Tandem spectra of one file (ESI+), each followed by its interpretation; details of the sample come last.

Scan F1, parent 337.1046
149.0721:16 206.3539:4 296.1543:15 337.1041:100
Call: Composition C18H18NaO5+; not identified further. Another ion of the same compound would help confirm this. tR 3.1 min.

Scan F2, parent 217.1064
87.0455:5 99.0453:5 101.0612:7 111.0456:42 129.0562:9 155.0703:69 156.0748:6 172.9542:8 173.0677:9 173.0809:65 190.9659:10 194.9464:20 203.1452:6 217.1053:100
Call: Ion formula probably C9H14N4NaO+. This scan alone may not settle the call. tR 3.3 min.

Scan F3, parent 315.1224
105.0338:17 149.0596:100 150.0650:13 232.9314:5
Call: Likely Diethylene glycol dibenzoate, O=C(OCCOCCOC(=O)c1ccccc1)c1ccccc1 or a close isomer (C18H18O5, [M+H]+). tR 3.3 min.
Possible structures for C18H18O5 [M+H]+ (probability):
- Diethylene glycol dibenzoate, O=C(OCCOCCOC(=O)c1ccccc1)c1ccccc1 (42%)
- not listed (58%)
Assigned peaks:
- 149.0596 C9H9O2+ (C9H10O3 lost)
- 105.0338 C7H5O+

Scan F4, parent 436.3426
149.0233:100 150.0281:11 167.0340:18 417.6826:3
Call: Likely formula C26H42O4 ([M+NH4]+, ion C26H46NO4+). tR 3.3 min.
Possible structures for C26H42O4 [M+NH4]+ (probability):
- Dinonyl phthalate, CCCCCCCCCOC(=O)c1ccccc1C(=O)OCCCCCCCCC (10%)
- dinonan-2-yl benzene-1,3-dicarboxylate, CCCCCCCC(C)OC(=O)c1cccc(C(=O)OC(C)CCCCCCC)c1 (3%)
- Di(2,6-dimethyl-4-heptyl) phthalate, CC(C)CC(CC(C)C)OC(=O)c1ccccc1C(=O)OC(CC(C)C)CC(C)C (3%)
- not listed (84%)
Assigned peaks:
- 167.0340 C8H7O4+
- 149.0233 C8H5O3+

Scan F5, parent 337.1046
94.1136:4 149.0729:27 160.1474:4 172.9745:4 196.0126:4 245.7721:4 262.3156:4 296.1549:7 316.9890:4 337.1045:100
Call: Composition C18H18NaO5+; not identified further. Another ion of the same compound would help confirm this. tR 3.4 min.

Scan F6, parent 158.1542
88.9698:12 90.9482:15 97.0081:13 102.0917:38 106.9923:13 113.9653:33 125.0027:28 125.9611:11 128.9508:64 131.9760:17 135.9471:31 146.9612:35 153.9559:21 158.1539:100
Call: Ion formula probably C9H20NO+. Some main peaks are unassigned, so the spectrum may be mixed. tR 3.4 min.

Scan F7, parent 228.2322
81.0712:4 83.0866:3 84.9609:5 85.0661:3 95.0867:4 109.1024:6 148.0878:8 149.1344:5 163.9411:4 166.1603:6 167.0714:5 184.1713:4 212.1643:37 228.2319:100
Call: Ion formula probably C14H30NO+. This scan alone may not settle the call. tR 3.4 min.

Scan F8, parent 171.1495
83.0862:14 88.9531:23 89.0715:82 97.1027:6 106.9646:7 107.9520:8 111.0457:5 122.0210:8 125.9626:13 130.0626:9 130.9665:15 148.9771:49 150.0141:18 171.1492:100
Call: Composition C9H19N2O+; not identified further. This scan alone may not settle the call. tR 3.5 min.

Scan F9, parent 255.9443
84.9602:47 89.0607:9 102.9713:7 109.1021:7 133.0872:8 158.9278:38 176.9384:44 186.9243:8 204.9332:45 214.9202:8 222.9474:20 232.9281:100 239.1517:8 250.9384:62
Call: Reads as inorganic or metal-containing ion. tR 3.6 min.

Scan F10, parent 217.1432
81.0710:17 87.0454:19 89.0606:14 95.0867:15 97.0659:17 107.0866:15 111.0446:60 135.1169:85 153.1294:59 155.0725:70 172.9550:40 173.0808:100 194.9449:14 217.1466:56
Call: [M+H]+ of C11H20O4, probably Undecanedioic acid, O=C(O)CCCCCCCCCC(=O)O. Likely class: Fatty Acyls. This scan alone may not settle the call. tR 3.6 min.
Possible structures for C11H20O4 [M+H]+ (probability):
- Undecanedioic acid, O=C(O)CCCCCCCCCC(=O)O (71%)
- not listed (29%)
Assigned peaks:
- 173.0808 C8H13O4+ (C3H8 lost)
- 135.1169 C10H15+ (CH6O4 lost)
- 111.0446 C6H7O2+ (C5H14O2 lost)
- 107.0866 C8H11+ (C3H10O4 lost)
- 97.0659 C6H9O+ (C5H12O3 lost)
- 95.0867 C7H11+ (C4H10O4 lost)
- 89.0606 C4H9O2+ (*CCCC(=O)O)
- 81.0710 C6H9+ (C5H12O4 lost)

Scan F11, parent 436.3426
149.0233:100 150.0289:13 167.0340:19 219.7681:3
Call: Likely formula C26H42O4 ([M+NH4]+, ion C26H46NO4+). tR 3.7 min.
Possible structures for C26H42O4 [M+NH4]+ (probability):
- Dinonyl phthalate, CCCCCCCCCOC(=O)c1ccccc1C(=O)OCCCCCCCCC (10%)
- dinonan-2-yl benzene-1,3-dicarboxylate, CCCCCCCC(C)OC(=O)c1cccc(C(=O)OC(C)CCCCCCC)c1 (3%)
- Di(2,6-dimethyl-4-heptyl) phthalate, CC(C)CC(CC(C)C)OC(=O)c1ccccc1C(=O)OC(CC(C)C)CC(C)C (3%)
- not listed (84%)
Assigned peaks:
- 167.0340 C8H7O4+
- 149.0233 C8H5O3+

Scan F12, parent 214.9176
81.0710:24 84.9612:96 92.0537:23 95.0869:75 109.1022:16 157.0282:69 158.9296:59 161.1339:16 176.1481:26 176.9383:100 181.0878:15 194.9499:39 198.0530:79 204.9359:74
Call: Reads as inorganic or metal-containing ion. This scan alone may not settle the call. tR 3.7 min.

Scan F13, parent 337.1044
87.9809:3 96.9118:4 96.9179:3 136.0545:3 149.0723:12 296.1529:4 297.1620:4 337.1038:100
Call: Composition C18H18NaO5+; not identified further. Another ion of the same compound would help confirm this. tR 3.7 min.

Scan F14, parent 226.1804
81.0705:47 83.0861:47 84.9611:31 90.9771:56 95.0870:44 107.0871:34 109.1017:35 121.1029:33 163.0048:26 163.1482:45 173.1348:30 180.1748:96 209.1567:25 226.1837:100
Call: Precursor loses CH2O2 to 180.1748. Small ions: 163.1482 C12H19+, 109.1017 C8H13+, 83.0861 C6H11+, 81.0705 C6H9+. tR 3.7 min.

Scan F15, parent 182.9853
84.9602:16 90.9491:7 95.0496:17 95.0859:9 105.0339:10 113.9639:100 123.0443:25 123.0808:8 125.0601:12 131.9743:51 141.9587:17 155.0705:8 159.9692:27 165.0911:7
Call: Reads as iron adduct ion (FeC5H7N2O2+). tR 3.7 min.

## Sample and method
Source given for the study: environmental samples
MS platform: Q-Exactive
Preparation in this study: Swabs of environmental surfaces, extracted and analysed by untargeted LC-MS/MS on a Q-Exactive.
Setting: human habitat
Material: environmental swab
Project: MS Human Habitat Group 2
Keywords: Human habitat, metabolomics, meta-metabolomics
